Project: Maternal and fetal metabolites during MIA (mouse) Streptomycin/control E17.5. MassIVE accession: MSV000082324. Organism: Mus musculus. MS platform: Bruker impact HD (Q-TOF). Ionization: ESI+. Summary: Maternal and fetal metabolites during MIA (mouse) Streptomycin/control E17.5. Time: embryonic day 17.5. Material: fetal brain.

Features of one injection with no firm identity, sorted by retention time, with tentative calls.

{"spectrum": "F1", "parent_mz": 232.1016, "rt_seconds": 138, "msms": [[232.0998, 1000, "precursor"], [186.0949, 140, "C9H16NOS+"], [158.0818, 110, "C7H12NO3+"], [144.0847, 108, "C7H14NS+"], [133.0255, 95], [190.0914, 78, "C8H16NO2S+"], [124.0803, 72], [138.0906, 65], [204.0818, 65], [174.0601, 62, "C7H12NO2S+"]]}
Best ion formula, uncertain: C10H18NO3S+. Likely class: Carboxylic acids and derivatives. A better scan would help confirm this. Estimated probability 0.76.
Structure candidates for C10H17NO3S [M+H]+, most likely first: CSCCC(NC(C)=CC(C)=O)C(=O)O (in silico) 13%; not listed 87%

{"spectrum": "F2", "parent_mz": 194.1186, "rt_seconds": 139, "msms": [[176.1080, 1000, "C11H14NO+"], [194.1191, 655, "precursor"], [177.1115, 136], [146.1006, 104], [110.9286, 96], [151.1008, 96], [170.9880, 75], [177.0475, 70], [89.0605, 67], [148.0378, 67]]}
C11H16NO2+; most likely C11H15NO2 as [M+H]+. No structure assigned. Estimated probability 0.84.

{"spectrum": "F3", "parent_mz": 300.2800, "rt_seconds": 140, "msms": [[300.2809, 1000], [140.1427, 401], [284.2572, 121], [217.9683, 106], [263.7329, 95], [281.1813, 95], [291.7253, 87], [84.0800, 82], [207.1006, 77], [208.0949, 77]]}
Small ions: 84.0800 C5H10N+. Commonly read as 84.0800 (lysine or pipecolate immonium), though other structures fit. Formula: undetermined. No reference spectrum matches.

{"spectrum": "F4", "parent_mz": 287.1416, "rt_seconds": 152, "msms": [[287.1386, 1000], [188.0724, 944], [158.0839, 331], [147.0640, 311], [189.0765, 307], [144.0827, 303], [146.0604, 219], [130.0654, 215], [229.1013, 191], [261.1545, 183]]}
Best ion formula, uncertain: C16H19N2O3+.

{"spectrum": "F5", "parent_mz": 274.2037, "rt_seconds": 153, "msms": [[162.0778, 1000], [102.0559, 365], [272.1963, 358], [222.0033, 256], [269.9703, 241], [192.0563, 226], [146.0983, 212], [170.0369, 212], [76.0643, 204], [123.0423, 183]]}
Small ions: 102.0559 C4H8NO2+. Formula: undetermined. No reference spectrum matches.

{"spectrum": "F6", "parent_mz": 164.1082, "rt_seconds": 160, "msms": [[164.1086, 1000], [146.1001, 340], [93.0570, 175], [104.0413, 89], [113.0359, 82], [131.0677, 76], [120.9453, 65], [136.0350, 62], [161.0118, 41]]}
Best ion formula, uncertain: C10H14NO+. A better scan would help confirm this.

{"spectrum": "F7", "parent_mz": 540.2758, "rt_seconds": 162, "msms": [[308.0920, 1000, "C10H18N3O6S+"], [233.1931, 722], [179.0498, 192], [443.0764, 156], [233.1521, 139, "C10H21N2O4+"], [310.0974, 137], [507.4961, 115], [519.0262, 110], [76.0235, 101], [217.1588, 96, "C15H21O+"]]}
C26H42N3O7S+; most likely C26H41N3O7S as [M+H]+. No structure assigned. Likely class: Carboxylic acids and derivatives. A better scan would help confirm this. Estimated probability 0.89.

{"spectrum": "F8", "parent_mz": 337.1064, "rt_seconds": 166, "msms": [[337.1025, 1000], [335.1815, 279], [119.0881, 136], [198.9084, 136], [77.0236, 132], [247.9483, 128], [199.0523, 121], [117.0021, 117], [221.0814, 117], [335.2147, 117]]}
Small ions: 77.0236 C2H5O3+. Formula: undetermined. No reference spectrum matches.

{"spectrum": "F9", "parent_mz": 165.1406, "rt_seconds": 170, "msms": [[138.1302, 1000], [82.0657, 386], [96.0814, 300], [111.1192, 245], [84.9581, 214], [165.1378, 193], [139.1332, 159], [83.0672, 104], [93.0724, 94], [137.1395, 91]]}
Mass differences fit HCN to 138.1302. Small ions: 96.0814 C6H10N+, 82.0657 C5H8N+. Formula: undetermined. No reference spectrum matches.

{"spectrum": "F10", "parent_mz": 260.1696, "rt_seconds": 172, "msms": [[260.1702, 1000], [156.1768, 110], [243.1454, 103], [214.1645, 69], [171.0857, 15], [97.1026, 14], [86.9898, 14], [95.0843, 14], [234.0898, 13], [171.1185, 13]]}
Mass differences fit CH2O2 to 214.1645. Small ions: 156.1768 C10H22N+, 97.1026 C7H13+. Formula: undetermined. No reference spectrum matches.

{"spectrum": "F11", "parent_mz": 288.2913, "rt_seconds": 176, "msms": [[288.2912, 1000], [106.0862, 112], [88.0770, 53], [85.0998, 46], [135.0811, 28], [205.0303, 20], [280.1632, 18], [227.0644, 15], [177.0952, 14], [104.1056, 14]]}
Best ion formula, uncertain: C17H38NO2+.

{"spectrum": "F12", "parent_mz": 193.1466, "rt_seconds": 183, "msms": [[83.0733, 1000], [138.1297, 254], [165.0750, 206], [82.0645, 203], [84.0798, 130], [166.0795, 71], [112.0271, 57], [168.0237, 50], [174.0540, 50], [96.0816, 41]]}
Small ions: 138.1297 C9H16N+. Formula candidates: C10H17N4+, score 0.08. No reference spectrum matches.

{"spectrum": "F13", "parent_mz": 462.3052, "rt_seconds": 189, "msms": [[462.3045, 1000, "precursor"], [444.2934, 307, "C27H42NO2S+"], [190.0903, 211, "C8H16NO2S+"], [445.2785, 86, "C27H41O3S+"], [323.2762, 73], [159.1177, 70, "C12H15+"], [213.1646, 63, "C16H21+"], [173.1340, 55, "C13H17+"], [119.0860, 46, "C9H11+"], [184.0789, 45, "C9H14NOS+"]]}
Best ion formula, uncertain: C27H44NO3S+. Estimated probability 0.78.
Structure candidates for C27H43NO3S [M+H]+, most likely first: CC(=O)C1CCC2C3CCC4CC(O)C(N5CCSC(C)(C)C5)CC4(C)C3C(=O)CC12C 15%; not listed 85%

{"spectrum": "F14", "parent_mz": 332.3186, "rt_seconds": 189, "msms": [[332.3181, 1000, "precursor"], [270.2822, 367, "C17H36NO+"], [205.9722, 28], [219.1463, 26], [219.1744, 26], [149.0604, 24], [282.0878, 24], [302.1422, 22], [182.1643, 20], [309.0899, 19]]}
Best ion formula, uncertain: C19H42NO3+. A better scan would help confirm this. Estimated probability 0.85.
Structure candidates for C19H41NO3 [M+H]+, most likely first: CCCCCCCCCCCCCN(CCO)CCOCCO (in silico) 13%; not listed 87%

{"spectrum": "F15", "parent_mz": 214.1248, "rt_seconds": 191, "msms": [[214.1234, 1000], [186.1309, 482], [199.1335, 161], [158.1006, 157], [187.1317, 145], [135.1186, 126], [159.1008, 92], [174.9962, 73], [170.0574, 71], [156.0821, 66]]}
Mass differences fit CO to 186.1309. Small ions: 156.0821 C11H10N+, 135.1186 C10H15+. Formula: undetermined. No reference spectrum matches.

{"spectrum": "F16", "parent_mz": 415.2119, "rt_seconds": 193, "msms": [[119.0860, 1000, "C9H11+"], [301.1316, 150], [163.1153, 146], [395.2328, 98], [120.0930, 94], [281.1435, 92], [267.1294, 89], [135.0825, 87], [339.1534, 83], [413.2232, 81]]}
C24H31O6+; most likely C24H30O6 as [M+H]+. No structure assigned. Estimated probability 0.81.

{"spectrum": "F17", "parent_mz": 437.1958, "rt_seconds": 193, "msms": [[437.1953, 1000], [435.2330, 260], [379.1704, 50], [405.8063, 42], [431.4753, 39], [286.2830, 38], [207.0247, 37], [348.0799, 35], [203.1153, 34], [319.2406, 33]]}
Best ion formula, uncertain: C24H30NaO6+. Another ion of the same compound would help confirm this.

{"spectrum": "F18", "parent_mz": 588.3615, "rt_seconds": 194, "msms": [[588.3646, 1000, "precursor"], [483.3182, 344, "C24H43N4O6+"], [216.0982, 283, "C8H14N3O4+"], [217.0796, 283], [570.3439, 283], [268.2269, 273], [465.3142, 245], [321.1438, 186], [145.0662, 173, "C10H9O+"], [211.2073, 163, "C14H27O+"]]}
C27H50N5O9+; most likely C27H49N5O9 as [M+H]+. No structure assigned. A better scan would help confirm this. Estimated probability 0.74.

{"spectrum": "F19", "parent_mz": 490.2934, "rt_seconds": 205, "msms": [[490.2895, 1000, "precursor"], [184.0750, 530], [104.1070, 487, "C5H14NO+"], [431.2175, 396, "C19H37NaO7P+"], [432.2209, 122], [487.2875, 119], [487.7790, 105], [474.2923, 90], [119.0885, 75], [86.0980, 71, "C5H12N+"]]}
Best ion formula, uncertain: C22H46NNaO7P+. Likely class: Glycerophospholipids. Estimated probability 0.89.

{"spectrum": "F20", "parent_mz": 492.3101, "rt_seconds": 206, "msms": [[492.3125, 1000, "precursor"], [184.0746, 635, "C5H15NO4P+"], [490.2939, 474], [431.2151, 238], [104.1079, 236, "C5H14NO+"], [125.0031, 106], [86.0981, 104, "C5H12N+"], [474.2953, 60], [437.1884, 59], [185.0779, 57]]}
Likely the lipid LPC 16:2 (C24H46NO7P, [M+H]+). Estimated probability 0.79.

{"spectrum": "F21", "parent_mz": 621.3041, "rt_seconds": 224, "msms": [[361.2760, 1000, "C23H37O3+"], [362.2764, 306], [287.2417, 220], [603.3074, 137], [604.3023, 130], [155.0098, 114], [203.1796, 97, "C15H23+"], [317.0602, 94], [335.0745, 85], [269.2285, 78, "C20H29+"]]}
Likely the lipid LPI 20:4 (C29H49O12P, [M+H]+). Estimated probability 0.84.

{"spectrum": "F22", "parent_mz": 360.3498, "rt_seconds": 224, "msms": [[360.3494, 1000, "precursor"], [298.3136, 220, "C19H40NO+"], [299.3104, 60], [342.3363, 38, "C21H44NO2+"], [186.2032, 26], [128.1075, 24, "C7H14NO+"], [358.2386, 20], [356.6989, 20], [347.0434, 18], [346.1279, 18]]}
Best ion formula, uncertain: C21H46NO3+. Estimated probability 0.59.

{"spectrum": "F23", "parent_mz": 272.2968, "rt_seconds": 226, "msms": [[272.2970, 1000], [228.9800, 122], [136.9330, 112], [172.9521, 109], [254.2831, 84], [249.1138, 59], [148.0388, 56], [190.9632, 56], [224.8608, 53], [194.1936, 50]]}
Best ion formula, uncertain: C17H38NO+. A better scan would help confirm this.

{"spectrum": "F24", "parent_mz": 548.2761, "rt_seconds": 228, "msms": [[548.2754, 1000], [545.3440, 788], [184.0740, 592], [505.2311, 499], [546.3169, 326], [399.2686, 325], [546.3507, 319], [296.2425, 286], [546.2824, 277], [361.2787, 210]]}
Best ion formula, uncertain: C27H44NNaO7P+. Another ion of the same compound would help confirm this.

{"spectrum": "F25", "parent_mz": 568.3402, "rt_seconds": 232, "msms": [[568.3408, 1000, "precursor"], [184.0753, 854], [104.1080, 233, "C5H14NO+"], [566.3230, 148], [125.0006, 129, "C2H6O4P+"], [550.3285, 89, "C30H49NO6P+"], [507.2465, 81], [385.2755, 73], [508.2505, 59], [313.2742, 50, "C19H37O3+"]]}
Likely the lipid LPC 22:6 (C30H50NO7P, [M+H]+). Estimated probability 0.83.

{"spectrum": "F26", "parent_mz": 398.3269, "rt_seconds": 234, "msms": [[398.3283, 1000, "precursor"], [85.0290, 178, "C4H5O2+"], [339.2531, 65, "C20H35O4+"], [329.2169, 19], [340.2222, 19], [276.9656, 17], [285.1826, 15], [348.9916, 13], [396.3093, 13], [224.8766, 13]]}
Best ion formula, uncertain: C23H44NO4+. Likely class: Fatty Acyls. Estimated probability 0.82.

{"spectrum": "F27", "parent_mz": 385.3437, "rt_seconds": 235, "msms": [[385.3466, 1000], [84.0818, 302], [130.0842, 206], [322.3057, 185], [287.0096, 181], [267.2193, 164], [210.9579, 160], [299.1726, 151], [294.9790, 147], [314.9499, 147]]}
Best ion formula, uncertain: C22H45N2O3+. A better scan would help confirm this. Much of the strong signal is not assigned to this ion.

{"spectrum": "F28", "parent_mz": 573.3019, "rt_seconds": 236, "msms": [[313.2759, 1000, "C19H37O3+"], [555.2936, 239, "C25H48O11P+"], [314.2816, 213], [387.2891, 122], [173.0198, 113], [106.0493, 102], [184.0748, 99], [155.0147, 90], [554.2952, 85], [537.3064, 68]]}
Tentatively the lipid LPI 16:0 (C25H49O12P, [M+H]+). Estimated probability 0.52.

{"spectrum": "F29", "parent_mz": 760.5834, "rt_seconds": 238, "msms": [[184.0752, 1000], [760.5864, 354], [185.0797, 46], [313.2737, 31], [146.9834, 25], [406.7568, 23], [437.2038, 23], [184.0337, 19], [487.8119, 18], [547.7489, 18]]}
Likely the lipid PC 34:1 (C42H82NO8P, [M+H]+). Estimated probability 0.75.

{"spectrum": "F30", "parent_mz": 442.3073, "rt_seconds": 243, "msms": [[442.3053, 1000, "precursor"], [132.0777, 663, "C4H10N3O2+"], [408.1944, 87], [440.3103, 81], [140.0699, 77], [221.1200, 75, "C13H17O3+"], [395.7150, 75], [277.1617, 73], [402.1171, 69], [232.9765, 64]]}
Best ion formula, uncertain: C26H40N3O3+. Estimated probability 0.53.

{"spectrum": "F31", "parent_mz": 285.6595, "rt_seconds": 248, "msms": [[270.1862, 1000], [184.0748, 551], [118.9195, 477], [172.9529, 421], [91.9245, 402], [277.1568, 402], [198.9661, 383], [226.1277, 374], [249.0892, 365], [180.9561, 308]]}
Formula: undetermined. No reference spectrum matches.

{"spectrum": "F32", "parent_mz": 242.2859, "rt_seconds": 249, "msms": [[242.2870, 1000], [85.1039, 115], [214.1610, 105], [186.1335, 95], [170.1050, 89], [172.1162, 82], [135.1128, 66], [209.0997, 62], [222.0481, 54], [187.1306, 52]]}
Best ion formula, uncertain: C16H36N+. May be an in-source fragment.

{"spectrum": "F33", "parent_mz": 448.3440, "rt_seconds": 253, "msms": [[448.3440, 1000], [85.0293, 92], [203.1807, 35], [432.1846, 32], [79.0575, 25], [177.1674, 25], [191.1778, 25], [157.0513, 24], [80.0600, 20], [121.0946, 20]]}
Best ion formula, uncertain: C27H46NO4+.

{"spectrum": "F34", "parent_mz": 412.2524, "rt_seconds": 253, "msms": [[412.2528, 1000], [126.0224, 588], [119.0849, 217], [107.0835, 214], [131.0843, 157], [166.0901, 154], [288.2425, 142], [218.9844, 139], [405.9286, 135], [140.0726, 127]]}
Best ion formula, uncertain: C22H38NO4S+.
